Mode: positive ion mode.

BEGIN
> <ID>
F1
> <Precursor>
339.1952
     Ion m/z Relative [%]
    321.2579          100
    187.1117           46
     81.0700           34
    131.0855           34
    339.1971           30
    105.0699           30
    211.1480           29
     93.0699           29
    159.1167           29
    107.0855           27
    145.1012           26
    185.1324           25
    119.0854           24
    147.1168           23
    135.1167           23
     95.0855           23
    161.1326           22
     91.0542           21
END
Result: Best ion formula, uncertain: C22H27O3+. This scan alone may not settle the call. It comes off at 261 s.
Annotated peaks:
339.1971: C22H27O3+ (precursor)
211.1480: C16H19+ (loss of C6H8O3)
187.1117: C13H15O+ (loss of C9H12O2)
185.1324: C14H17+ (loss of C8H10O3)
161.1326: C12H17+ (loss of C10H10O3)
159.1167: C12H15+ (loss of C10H12O3)
147.1168: C11H15+ (loss of C11H12O3)
145.1012: C11H13+ (loss of C11H14O3)
135.1167: C10H15+
131.0855: C10H11+
119.0854: C9H11+
107.0855: C8H11+
105.0699: C8H9+
95.0855: C7H11+
93.0699: C7H9+
91.0542: C7H7+
81.0700: C6H9+

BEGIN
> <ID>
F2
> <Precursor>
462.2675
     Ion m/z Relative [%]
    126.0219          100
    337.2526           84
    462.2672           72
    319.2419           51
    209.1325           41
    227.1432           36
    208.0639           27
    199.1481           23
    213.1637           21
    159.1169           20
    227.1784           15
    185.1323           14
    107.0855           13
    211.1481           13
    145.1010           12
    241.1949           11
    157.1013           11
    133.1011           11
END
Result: Best ion formula, uncertain: C26H40NO4S+. It comes off at 260 s.
Annotated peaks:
462.2672: C26H40NO4S+ (precursor)
337.2526: C24H33O+ (loss of C2H7NO3S)
319.2419: C24H31+ (loss of C2H9NO4S)
241.1949: C18H25+
227.1784: C17H23+
227.1432: C16H19O+
213.1637: C16H21+
211.1481: C16H19+
209.1325: C16H17+
208.0639: C7H14NO4S+
199.1481: C15H19+
185.1323: C14H17+
159.1169: C12H15+
157.1013: C12H13+
145.1010: C11H13+
133.1011: C10H13+
126.0219: C2H8NO3S+
107.0855: C8H11+

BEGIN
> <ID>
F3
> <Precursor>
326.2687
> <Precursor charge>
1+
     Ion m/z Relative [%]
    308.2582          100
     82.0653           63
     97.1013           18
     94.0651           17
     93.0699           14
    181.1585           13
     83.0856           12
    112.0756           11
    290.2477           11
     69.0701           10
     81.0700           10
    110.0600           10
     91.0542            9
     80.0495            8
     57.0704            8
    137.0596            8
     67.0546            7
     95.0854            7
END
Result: A weak lead: SPB 19:3;O3, C19H35NO3, [M+H]+. It comes off at 257 s.
Annotated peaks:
308.2582: C19H34NO2+ (loss of H2O)
290.2477: C19H32NO+ (loss of 2 H2O)
181.1585: C12H21O+ (loss of C7H15NO2)
137.0596: C8H9O2+ (loss of C11H27NO)
112.0756: C6H10NO+
110.0600: C6H8NO+
97.1013: C7H13+
95.0854: C7H11+
94.0651: C6H8N+
93.0699: C7H9+
91.0542: C7H7+
83.0856: C6H11+
82.0653: C5H8N+
81.0700: C6H9+
80.0495: C5H6N+
69.0701: C5H9+
67.0546: C5H7+
57.0704: C4H9+

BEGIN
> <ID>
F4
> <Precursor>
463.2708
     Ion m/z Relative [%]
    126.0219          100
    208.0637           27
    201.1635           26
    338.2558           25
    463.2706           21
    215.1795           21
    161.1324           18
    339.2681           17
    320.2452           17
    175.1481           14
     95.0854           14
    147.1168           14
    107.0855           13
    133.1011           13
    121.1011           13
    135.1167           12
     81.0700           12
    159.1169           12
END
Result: Fragments with one fitting formula: 161.1324 C12H17+, 159.1169 C12H15+, 147.1168 C11H15+, 135.1167 C10H15+, 133.1011 C10H13+, 121.1011 C9H13+, 107.0855 C8H11+, 95.0854 C7H11+, 81.0700 C6H9+. It comes off at 260 s.

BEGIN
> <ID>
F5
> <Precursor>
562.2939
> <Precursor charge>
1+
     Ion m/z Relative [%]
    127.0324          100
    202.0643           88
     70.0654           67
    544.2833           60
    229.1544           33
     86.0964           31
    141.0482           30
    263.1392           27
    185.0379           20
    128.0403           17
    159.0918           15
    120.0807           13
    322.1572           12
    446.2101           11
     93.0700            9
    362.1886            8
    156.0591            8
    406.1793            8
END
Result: Candidate ion formulas, none certain: C29H44N3O6S+, score 0.63. The first would be C29H43N3O6S as [M+H]+. Assuming C29H44N3O6S+: fragments: 544.2833 C29H42N3O5S+, 446.2101 C23H32N3O4S+, 406.1793 C20H28N3O4S+, 362.1886 C19H28N3O2S+, 263.1392 C14H19N2O3+, 229.1544 C11H21N2O3+, 159.0918 C10H11N2+, 156.0591 C6H10N3S+, 141.0482 C6H9N2S+, 127.0324 C5H7N2S+, 120.0807 C8H10N+, 93.0700 C7H9+, 86.0964 C5H12N+, 70.0654 C4H8N+. Neutral losses: H2O to 544.2833. It comes off at 254 s.

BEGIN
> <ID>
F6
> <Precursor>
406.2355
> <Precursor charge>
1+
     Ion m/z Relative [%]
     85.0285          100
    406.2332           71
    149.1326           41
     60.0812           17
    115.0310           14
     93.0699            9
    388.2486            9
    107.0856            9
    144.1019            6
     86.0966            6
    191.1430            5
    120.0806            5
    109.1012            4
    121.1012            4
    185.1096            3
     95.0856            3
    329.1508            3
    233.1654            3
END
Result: Candidate ion formulas, none certain: C19H37NO6P+, score 0.23. Fragments with one fitting formula: 149.1326 C11H17+, 144.1019 C7H14NO2+, 107.0856 C8H11+, 93.0699 C7H9+, 86.0966 C5H12N+, 85.0285 C4H5O2+, 60.0812 C3H10N+. It comes off at 261 s.

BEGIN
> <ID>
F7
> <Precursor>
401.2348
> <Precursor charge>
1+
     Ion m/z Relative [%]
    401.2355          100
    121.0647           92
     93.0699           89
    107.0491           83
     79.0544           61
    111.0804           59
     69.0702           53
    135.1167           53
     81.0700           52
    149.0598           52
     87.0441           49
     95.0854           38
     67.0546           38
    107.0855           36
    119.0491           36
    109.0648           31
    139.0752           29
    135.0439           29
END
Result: Candidate ion formulas, none certain: C21H37O5S+, score 0.43. Fragments with one fitting formula: 135.1167 C10H15+, 121.0647 C8H9O+, 111.0804 C7H11O+, 109.0648 C7H9O+, 107.0855 C8H11+, 107.0491 C7H7O+, 95.0854 C7H11+, 93.0699 C7H9+, 87.0441 C4H7O2+, 81.0700 C6H9+, 79.0544 C6H7+, 69.0702 C5H9+, 67.0546 C5H7+. It comes off at 257 s.

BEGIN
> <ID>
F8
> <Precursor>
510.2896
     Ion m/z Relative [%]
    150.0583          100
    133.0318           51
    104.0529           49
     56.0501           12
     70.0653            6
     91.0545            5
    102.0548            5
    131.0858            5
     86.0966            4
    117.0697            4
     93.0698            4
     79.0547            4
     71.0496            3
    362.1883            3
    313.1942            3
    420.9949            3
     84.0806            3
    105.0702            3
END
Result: Candidate ion formulas, none certain: C27H44NO6S+, score 0.15. Fragments with one fitting formula: 91.0545 C7H7+, 70.0653 C4H8N+. It comes off at 256 s.

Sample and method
Source given for the study: environmental samples
MS platform: Q Exactive
Preparation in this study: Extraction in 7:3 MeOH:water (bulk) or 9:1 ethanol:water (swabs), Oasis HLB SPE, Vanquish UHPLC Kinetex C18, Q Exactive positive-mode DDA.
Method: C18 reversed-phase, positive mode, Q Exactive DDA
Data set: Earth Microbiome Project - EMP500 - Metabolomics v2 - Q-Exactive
